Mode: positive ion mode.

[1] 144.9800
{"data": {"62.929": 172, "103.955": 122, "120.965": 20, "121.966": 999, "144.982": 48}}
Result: Reads as inorganic or metal-containing ion. This scan alone may not settle the call. Estimated probability 0.78. Retention time: 11.1 min.

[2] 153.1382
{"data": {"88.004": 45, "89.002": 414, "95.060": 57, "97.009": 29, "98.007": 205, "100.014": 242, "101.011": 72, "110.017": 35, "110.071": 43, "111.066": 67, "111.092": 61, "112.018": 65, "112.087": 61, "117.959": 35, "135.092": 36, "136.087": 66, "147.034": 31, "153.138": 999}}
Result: Composition C9H17N2+; not identified further. This scan alone may not settle the call. Retention time: 11.3 min.

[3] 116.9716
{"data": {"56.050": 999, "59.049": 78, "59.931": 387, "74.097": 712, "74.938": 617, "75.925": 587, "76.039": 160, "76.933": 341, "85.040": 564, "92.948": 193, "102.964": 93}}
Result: Reads as inorganic or metal-containing ion. Estimated probability 0.80. Retention time: 11.3 min.

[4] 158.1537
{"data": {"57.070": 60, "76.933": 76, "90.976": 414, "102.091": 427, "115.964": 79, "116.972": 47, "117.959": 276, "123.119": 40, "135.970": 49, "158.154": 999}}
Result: Likely formula C9H19NO ([M+H]+, ion C9H20NO+). Retention time: 11.4 min.

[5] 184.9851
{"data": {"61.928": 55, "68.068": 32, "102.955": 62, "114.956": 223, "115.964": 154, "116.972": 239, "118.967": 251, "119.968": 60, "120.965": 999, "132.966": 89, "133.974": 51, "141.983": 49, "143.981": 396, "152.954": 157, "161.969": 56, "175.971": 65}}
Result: Reads as inorganic or metal-containing ion. Estimated probability 0.80. Retention time: 11.2 min.

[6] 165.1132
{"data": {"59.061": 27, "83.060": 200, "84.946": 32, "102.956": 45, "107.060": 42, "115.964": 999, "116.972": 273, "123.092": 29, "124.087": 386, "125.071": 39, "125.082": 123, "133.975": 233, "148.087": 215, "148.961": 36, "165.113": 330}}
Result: Best ion formula, uncertain: C8H13N4+. This scan alone may not settle the call. Much of the strong signal is not assigned to this ion. Retention time: 11.2 min.

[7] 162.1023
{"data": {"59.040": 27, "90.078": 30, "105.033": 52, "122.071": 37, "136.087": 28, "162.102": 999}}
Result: Composition C9H12N3+; not identified further. This scan alone may not settle the call. Estimated probability 0.98. Retention time: 11.1 min.
Annotated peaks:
162.102 = C9H12N3+ (precursor)
136.087 = C7H10N3+
122.071 = C6H8N3+
105.033 = C5H3N3+•

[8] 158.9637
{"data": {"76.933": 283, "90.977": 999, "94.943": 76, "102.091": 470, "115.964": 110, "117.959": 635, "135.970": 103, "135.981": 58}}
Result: Reads as inorganic or metal-containing ion. Estimated probability 0.80. Retention time: 11.4 min.

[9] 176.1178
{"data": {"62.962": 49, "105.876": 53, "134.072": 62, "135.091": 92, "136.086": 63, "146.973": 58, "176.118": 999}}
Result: Best ion formula, uncertain: C10H14N3+. Estimated probability 0.86. Retention time: 11.3 min.
Annotated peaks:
176.118 = C10H14N3+ (precursor)
136.086 = C7H10N3+
135.091 = C8H11N2+
134.072 = C7H8N3+

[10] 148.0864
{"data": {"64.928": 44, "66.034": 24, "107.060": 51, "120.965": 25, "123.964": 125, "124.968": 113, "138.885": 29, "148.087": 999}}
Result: Best ion formula, uncertain: C8H10N3+. Retention time: 11.2 min.

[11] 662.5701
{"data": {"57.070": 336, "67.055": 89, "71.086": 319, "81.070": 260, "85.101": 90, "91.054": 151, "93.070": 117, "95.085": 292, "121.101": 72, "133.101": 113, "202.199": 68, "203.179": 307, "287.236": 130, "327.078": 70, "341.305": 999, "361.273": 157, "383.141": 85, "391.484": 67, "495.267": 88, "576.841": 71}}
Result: Best ion formula, uncertain: C41H76NO5+. Retention time: 11.3 min.
Annotated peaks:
361.273 = C23H37O3+
341.305 = C21H41O3+
287.236 = C20H31O+
203.179 = C15H23+
133.101 = C10H13+
121.101 = C9H13+
95.085 = C7H11+
93.070 = C7H9+
91.054 = C7H7+
85.101 = C6H13+
81.070 = C6H9+
71.086 = C5H11+
67.055 = C5H7+
57.070 = C4H9+

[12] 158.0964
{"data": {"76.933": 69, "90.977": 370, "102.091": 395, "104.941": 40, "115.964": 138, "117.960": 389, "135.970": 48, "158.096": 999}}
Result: Reads as inorganic or metal-containing ion. Estimated probability 0.80. Retention time: 11.4 min.

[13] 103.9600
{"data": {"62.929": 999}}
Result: Reads as inorganic or metal-containing ion. Estimated probability 0.80. Retention time: 11.2 min.

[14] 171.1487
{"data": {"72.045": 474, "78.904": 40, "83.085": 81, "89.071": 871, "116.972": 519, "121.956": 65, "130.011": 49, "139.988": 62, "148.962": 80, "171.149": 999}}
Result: Tentatively 3-Cyclohexyl-1,1-dimethylurea, CN(C)C(=O)NC1CCCCC1 (C9H18N2O, [M+H]+). Estimated probability 0.56. Retention time: 11.2 min.
Chance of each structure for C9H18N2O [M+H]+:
3-Cyclohexyl-1,1-dimethylurea, CN(C)C(=O)NC1CCCCC1 0.56
something else 0.44
Annotated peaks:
171.149 = C9H19N2O+ (precursor)
89.071 = C3H9N2O+
83.085 = C6H11+
72.045 = C3H6NO+

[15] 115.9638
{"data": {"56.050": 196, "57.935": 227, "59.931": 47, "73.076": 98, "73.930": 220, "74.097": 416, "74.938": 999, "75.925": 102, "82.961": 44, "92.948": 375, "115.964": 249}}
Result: Reads as inorganic or metal-containing ion. Estimated probability 0.80. Retention time: 11.3 min.

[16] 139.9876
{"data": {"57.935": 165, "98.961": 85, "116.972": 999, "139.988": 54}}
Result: Reads as inorganic or metal-containing ion. Estimated probability 0.80. Retention time: 11.0 min.

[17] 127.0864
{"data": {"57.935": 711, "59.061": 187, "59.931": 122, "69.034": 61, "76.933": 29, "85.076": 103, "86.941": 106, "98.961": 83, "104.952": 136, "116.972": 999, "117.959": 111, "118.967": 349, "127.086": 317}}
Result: Likely formula C6H10N2O ([M+H]+, ion C6H11N2O+). Much of the strong signal is not assigned to this ion. Retention time: 11.0 min.

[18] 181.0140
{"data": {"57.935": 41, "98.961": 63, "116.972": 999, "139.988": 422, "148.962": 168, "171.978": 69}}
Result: Reads as inorganic or metal-containing ion. Estimated probability 0.80. Retention time: 11.3 min.

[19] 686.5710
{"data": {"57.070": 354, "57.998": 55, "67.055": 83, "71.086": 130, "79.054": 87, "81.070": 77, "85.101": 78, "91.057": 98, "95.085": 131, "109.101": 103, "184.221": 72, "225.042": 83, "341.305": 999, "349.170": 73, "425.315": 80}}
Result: Best ion formula, uncertain: C43H76NO5+. Estimated probability 0.70. Retention time: 11.0 min.
Annotated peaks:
341.305 = C21H41O3+
109.101 = C8H13+
95.085 = C7H11+
85.101 = C6H13+
81.070 = C6H9+
79.054 = C6H7+
71.086 = C5H11+
67.055 = C5H7+
57.070 = C4H9+

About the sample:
Source: Mus musculus
Mass spectrometer: Q Exactive
Preparation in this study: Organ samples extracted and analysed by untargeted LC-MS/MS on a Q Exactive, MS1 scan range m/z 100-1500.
Material: brain
Sex: female
Project: ABX 3D Mouse Plates 22-28
Tags: 3DMouse
